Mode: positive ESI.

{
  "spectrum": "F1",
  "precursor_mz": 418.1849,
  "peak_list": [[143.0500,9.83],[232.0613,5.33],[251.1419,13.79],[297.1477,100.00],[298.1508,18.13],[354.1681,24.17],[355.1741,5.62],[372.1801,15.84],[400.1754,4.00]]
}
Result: Ion formula probably C22H28NO7+. This scan alone may not settle the call. Retention 3.9 min.

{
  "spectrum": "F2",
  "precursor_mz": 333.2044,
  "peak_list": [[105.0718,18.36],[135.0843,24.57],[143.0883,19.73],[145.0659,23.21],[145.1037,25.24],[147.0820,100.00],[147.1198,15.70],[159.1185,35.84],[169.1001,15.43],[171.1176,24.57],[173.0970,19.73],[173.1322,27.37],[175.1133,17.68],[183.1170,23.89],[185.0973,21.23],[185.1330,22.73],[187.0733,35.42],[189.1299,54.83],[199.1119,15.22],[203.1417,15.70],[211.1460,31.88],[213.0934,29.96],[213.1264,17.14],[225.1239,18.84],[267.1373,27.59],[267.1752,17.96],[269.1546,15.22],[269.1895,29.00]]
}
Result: Ion formula C20H29O4+; adduct and structure open. This scan alone may not settle the call. Retention 4.0 min.

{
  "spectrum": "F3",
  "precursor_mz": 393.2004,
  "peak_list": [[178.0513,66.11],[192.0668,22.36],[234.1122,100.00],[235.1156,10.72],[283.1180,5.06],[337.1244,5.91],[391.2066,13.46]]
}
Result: Ion formula probably C20H29N2O6+. Retention 4.0 min.
Fragment ions: 178.0513 C9H8NO3+; 192.0668 C10H10NO3+; 234.1122 C13H16NO3+ loss of C7H13NO3; 283.1180 C14H19O6+ loss of C6H10N2

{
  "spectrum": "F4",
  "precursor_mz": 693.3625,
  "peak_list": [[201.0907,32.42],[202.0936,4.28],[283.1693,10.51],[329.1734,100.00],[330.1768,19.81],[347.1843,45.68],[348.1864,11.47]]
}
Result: Ion formula probably C40H53O10+. This ion alone may not settle the call. Retention 4.0 min.

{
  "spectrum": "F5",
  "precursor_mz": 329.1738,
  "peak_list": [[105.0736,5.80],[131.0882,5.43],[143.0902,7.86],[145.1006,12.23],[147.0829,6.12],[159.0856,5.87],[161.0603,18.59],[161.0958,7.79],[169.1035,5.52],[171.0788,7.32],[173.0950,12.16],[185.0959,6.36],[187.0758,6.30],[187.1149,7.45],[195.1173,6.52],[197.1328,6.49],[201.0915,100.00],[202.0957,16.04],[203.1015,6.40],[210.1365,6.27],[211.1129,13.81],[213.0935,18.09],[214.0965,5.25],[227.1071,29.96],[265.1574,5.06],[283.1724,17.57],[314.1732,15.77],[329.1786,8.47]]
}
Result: C20H25O4+; most likely C20H24O4 as [M+H]+. No structure assigned. Likely class: Prenol lipids. Retention 4.0 min.
Fragment ions: 161.0603 C10H9O2+ loss of C10H16O2; 185.0959 C13H13O+ loss of C7H12O3; 187.0758 C12H11O2+ loss of C8H14O2; 195.1173 C15H15+ loss of C5H10O4; 197.1328 C15H17+ loss of C5H8O4; 201.0915 C13H13O2+ loss of C7H12O2; 211.1129 C15H15O+ loss of C5H10O3; 213.0935 C14H13O2+ loss of C6H12O2; 227.1071 C15H15O2+ loss of C5H10O2; 283.1724 C19H23O2+ loss of CH2O2; 329.1786 precursor
Possible structures for C20H24O4 [M+H]+ (probability): CC1OC(=O)c2cc3c(cc21)CCC1C(C)(C(=O)O)CCCC31C: 10%; not listed: 90%

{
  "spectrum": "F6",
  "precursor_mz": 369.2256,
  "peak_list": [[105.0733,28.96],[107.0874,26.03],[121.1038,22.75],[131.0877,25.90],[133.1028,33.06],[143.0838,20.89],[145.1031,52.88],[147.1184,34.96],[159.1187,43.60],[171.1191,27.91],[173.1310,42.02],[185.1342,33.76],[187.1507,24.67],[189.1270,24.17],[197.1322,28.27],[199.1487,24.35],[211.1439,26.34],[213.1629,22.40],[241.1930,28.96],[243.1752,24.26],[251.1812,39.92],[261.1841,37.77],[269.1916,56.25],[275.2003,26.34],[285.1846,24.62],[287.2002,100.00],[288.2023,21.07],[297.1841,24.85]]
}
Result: Ion formula probably C20H33O6+. This scan alone may not settle the call. Retention 4.0 min.

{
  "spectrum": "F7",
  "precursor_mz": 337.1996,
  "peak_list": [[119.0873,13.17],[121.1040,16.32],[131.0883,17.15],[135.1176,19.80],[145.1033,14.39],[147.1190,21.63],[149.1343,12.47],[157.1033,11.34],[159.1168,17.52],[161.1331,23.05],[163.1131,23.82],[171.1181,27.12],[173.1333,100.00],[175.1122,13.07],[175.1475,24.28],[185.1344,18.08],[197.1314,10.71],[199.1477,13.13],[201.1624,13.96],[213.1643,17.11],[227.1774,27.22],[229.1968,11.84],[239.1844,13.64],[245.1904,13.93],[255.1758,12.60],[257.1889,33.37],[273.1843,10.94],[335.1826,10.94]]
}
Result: C19H29O5+; most likely C19H28O5 as [M+H]+. No structure assigned. Retention 4.0 min.
Fragment ions: 135.1176 C10H15+; 149.1343 C11H17+ loss of C8H12O5; 159.1168 C12H15+ loss of C7H14O5; 161.1331 C12H17+ loss of C7H12O5; 163.1131 C11H15O+ loss of C8H14O4; 171.1181 C13H15+ loss of C6H14O5; 173.1333 C13H17+ loss of C6H12O5; 175.1122 C12H15O+ loss of C7H14O4; 185.1344 C14H17+ loss of C5H12O5; 213.1643 C16H21+ loss of C3H8O5; 229.1968 C17H25+ loss of C2H4O5; 245.1904 C17H25O+ loss of C2H4O4; 255.1758 C18H23O+ loss of CH6O4

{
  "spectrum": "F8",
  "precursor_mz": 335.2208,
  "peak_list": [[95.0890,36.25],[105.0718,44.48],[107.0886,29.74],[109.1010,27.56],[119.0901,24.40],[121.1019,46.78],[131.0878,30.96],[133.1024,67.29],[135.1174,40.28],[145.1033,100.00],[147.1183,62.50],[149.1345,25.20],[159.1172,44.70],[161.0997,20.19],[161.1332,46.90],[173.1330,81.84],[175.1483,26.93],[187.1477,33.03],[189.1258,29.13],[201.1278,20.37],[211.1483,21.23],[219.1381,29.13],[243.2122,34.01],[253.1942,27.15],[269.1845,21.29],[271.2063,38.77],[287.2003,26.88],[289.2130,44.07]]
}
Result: C20H31O4+; most likely C20H30O4 as [M+H]+. No structure assigned. Retention 4.1 min.
Fragment ions: 109.1010 C8H13+; 121.1019 C9H13+; 133.1024 C10H13+; 135.1174 C10H15+; 147.1183 C11H15+ loss of C9H16O4; 159.1172 C12H15+ loss of C8H16O4; 161.1332 C12H17+ loss of C8H14O4; 173.1330 C13H17+ loss of C7H14O4; 175.1483 C13H19+ loss of C7H12O4; 201.1278 C14H17O+ loss of C6H14O3; 219.1381 C14H19O2+ loss of C6H12O2; 243.2122 C18H27+ loss of C2H4O4; 271.2063 C19H27O+ loss of CH2O2 + H2O; 287.2003 C19H27O2+ loss of CH4O2

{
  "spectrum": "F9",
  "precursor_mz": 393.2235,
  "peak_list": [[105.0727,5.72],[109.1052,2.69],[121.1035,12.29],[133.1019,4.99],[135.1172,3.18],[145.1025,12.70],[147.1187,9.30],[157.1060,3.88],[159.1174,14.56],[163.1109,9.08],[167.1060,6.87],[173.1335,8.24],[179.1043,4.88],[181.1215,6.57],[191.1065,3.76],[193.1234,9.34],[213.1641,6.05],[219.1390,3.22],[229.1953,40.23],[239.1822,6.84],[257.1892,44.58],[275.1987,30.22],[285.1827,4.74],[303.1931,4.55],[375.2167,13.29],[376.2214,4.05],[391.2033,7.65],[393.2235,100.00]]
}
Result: Mass differences fit H2O to 375.2167. Fragments with one fitting formula: 173.1335 C13H17+, 159.1174 C12H15+, 145.1025 C11H13+, 135.1172 C10H15+, 133.1019 C10H13+. Ranked ion formulas (unconfirmed): C20H34NaO6+ 0.18. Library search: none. Retention 4.1 min.

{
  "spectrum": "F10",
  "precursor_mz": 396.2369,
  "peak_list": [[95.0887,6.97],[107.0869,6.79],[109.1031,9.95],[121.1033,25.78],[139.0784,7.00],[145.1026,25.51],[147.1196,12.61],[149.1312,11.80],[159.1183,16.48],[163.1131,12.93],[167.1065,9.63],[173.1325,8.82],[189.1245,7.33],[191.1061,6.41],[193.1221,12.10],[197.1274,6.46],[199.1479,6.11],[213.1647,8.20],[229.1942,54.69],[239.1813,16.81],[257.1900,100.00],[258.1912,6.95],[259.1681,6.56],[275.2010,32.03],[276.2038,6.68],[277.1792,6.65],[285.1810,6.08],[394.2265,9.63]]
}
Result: Ion formula probably C21H34NO6+. Retention 4.1 min.
Fragment ions: 107.0869 C8H11+; 145.1026 C11H13+; 159.1183 C12H15+; 163.1131 C11H15O+; 167.1065 C10H15O2+; 173.1325 C13H17+; 193.1221 C12H17O2+; 199.1479 C15H19+ loss of C6H15NO6; 213.1647 C16H21+ loss of C5H13NO6; 239.1813 C18H23+ loss of C3H11NO6; 257.1900 C18H25O+ loss of C3H9NO5; 275.2010 C18H27O2+ loss of C3H7NO4

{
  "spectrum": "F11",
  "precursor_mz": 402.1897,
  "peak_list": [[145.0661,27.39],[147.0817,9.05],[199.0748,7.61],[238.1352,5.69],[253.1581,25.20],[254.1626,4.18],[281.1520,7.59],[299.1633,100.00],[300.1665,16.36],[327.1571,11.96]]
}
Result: Ion formula probably C22H28NO6+. This scan alone may not settle the call. Retention 4.1 min.

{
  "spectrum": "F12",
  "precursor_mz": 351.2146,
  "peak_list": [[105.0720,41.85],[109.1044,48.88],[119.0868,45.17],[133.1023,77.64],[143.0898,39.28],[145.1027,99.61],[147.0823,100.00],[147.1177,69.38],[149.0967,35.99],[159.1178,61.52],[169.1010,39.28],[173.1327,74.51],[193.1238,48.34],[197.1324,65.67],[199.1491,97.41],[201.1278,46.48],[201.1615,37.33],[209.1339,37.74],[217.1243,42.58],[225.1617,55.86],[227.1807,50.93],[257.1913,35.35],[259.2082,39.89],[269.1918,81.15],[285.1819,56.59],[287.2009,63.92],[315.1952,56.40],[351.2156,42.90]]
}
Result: C20H31O5+; most likely C20H30O5 as [M+H]+. No structure assigned. Retention 4.2 min.
Fragment ions: 119.0868 C9H11+; 133.1023 C10H13+; 145.1027 C11H13+; 147.1177 C11H15+; 149.0967 C10H13O+; 159.1178 C12H15+ loss of C8H16O5; 169.1010 C13H13+ loss of C7H18O5; 173.1327 C13H17+ loss of C7H14O5; 193.1238 C12H17O2+ loss of C8H14O3; 199.1491 C15H19+ loss of C5H12O5; 201.1278 C14H17O+ loss of C6H14O4; 217.1243 C14H17O2+ loss of C6H14O3; 227.1807 C17H23+ loss of C3H8O5; 257.1913 C18H25O+ loss of C2H6O4; 259.2082 C18H27O+ loss of C2H4O4; 269.1918 C19H25O+ loss of CH6O4; 287.2009 C19H27O2+ loss of CH2O2 + H2O; 315.1952 C20H27O3+ loss of 2 H2O; 351.2156 precursor

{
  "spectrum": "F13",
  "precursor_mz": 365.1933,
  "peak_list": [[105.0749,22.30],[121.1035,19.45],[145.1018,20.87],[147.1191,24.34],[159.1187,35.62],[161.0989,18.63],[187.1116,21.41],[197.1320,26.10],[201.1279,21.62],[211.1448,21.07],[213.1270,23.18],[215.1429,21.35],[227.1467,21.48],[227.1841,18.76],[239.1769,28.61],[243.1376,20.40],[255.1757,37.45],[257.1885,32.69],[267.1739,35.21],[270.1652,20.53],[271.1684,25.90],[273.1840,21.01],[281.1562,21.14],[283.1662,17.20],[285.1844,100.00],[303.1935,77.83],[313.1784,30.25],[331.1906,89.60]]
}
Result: Ion formula C20H29O6+; adduct and structure open. This scan alone may not settle the call. Retention 4.2 min.

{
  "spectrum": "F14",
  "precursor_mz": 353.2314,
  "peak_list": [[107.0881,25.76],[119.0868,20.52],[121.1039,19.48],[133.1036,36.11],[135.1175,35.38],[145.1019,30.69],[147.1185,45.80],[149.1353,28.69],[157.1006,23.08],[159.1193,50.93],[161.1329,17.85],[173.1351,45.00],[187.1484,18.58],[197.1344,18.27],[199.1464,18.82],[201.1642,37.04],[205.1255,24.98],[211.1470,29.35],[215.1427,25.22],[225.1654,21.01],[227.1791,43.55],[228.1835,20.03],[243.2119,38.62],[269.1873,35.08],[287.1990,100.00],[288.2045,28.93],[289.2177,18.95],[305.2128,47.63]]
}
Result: Ion formula C20H33O5+; adduct and structure open. This scan alone may not settle the call. Retention 4.2 min.

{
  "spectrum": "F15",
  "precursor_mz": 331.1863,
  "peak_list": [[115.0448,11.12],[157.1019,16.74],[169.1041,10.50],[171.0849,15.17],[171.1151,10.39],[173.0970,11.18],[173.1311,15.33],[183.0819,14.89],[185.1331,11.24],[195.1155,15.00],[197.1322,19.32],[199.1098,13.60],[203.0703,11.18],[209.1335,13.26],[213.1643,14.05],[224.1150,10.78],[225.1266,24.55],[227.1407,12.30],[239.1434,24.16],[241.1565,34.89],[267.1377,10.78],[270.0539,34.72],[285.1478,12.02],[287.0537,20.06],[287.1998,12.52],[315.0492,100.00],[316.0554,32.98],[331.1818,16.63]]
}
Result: Mass differences fit CO2 to 287.1998, C2H6O to 285.1478. Fragments with one fitting formula: 157.1019 C12H13+. No confident formula. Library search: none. Retention 4.2 min.

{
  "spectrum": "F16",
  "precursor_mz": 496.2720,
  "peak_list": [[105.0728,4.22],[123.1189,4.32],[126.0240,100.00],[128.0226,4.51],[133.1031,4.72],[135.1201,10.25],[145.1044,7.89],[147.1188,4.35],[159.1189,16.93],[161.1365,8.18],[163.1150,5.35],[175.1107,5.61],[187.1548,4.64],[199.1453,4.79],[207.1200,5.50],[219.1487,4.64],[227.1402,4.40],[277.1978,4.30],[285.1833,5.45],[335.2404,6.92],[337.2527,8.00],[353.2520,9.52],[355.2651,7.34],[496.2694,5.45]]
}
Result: Ion formula C26H42NO6S+; adduct and structure open. This scan alone may not settle the call. Some main peaks are unassigned, so the spectrum may be mixed. Retention 4.3 min.

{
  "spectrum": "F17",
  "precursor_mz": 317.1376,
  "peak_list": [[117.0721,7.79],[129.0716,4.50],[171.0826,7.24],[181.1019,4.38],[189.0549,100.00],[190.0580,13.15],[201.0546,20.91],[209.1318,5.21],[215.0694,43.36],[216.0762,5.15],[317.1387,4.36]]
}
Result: C18H21O5+; most likely C18H20O5 as [M+H]+. No structure assigned. This scan alone may not settle the call. Retention 4.3 min.
Fragment ions: 129.0716 C10H9+ loss of C8H12O5; 181.1019 C14H13+ loss of C4H8O5; 189.0549 C11H9O3+ loss of C7H12O2; 201.0546 C12H9O3+ loss of C6H12O2; 317.1387 precursor
Possible structures for C18H20O5 [M+H]+ (probability): CC(=O)OC(CC=C(C)C)c1coc(-c2cc(O)ccc2O)c1: 15%; not listed: 85%

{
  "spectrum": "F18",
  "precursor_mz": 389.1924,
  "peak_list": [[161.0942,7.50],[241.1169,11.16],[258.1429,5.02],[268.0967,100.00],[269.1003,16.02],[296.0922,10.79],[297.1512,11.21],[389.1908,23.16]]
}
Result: Ion formula probably C20H30NaO6+. This scan alone may not settle the call. Retention 4.3 min.
Fragment ions: 161.0942 C9H14NaO+; 268.0967 C13H16O6+•; 297.1512 C19H21O3+ loss of CH9NaO3; 389.1908 precursor

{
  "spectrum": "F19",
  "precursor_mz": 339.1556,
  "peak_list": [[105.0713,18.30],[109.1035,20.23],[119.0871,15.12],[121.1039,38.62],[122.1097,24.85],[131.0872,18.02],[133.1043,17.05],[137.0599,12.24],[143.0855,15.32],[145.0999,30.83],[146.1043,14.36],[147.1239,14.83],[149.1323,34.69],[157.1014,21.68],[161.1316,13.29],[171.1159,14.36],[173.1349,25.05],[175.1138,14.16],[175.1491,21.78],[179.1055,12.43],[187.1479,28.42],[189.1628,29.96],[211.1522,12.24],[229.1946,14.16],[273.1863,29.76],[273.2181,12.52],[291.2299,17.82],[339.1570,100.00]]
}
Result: Ion formula C19H24NaO4+; adduct and structure open. This ion alone may not settle the call. Retention 4.4 min.

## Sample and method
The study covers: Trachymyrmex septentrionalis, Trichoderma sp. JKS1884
Acquired on: maXis
Sample: extract: dichloromethane:methanol 2:1; time: day 4; treatment: untreated (dry); material: fungus garden
Data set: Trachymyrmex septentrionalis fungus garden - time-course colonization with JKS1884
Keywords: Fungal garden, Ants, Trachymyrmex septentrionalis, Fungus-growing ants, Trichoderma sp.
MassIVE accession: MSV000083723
